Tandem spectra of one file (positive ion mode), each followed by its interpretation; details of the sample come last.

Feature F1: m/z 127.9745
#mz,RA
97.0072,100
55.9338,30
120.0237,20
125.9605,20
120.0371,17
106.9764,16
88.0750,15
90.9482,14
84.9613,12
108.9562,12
No confident match or formula. Observed at 1.8 min.

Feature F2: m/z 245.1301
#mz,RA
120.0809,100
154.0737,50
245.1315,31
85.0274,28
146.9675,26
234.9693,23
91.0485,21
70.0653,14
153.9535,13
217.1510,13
Low-mass fragments fit 120.0809 C8H10N+, 70.0653 C4H8N+. Observed at 2.7 min.

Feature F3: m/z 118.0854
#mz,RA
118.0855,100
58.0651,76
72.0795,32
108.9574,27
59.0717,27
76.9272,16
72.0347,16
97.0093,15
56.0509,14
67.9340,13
Ion formula probably C5H12NO2+. Observed at 3.4 min.

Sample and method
Organism or sample type: Dictyotales
MS platform: UHPLC-ESI-MS qTof
Preparation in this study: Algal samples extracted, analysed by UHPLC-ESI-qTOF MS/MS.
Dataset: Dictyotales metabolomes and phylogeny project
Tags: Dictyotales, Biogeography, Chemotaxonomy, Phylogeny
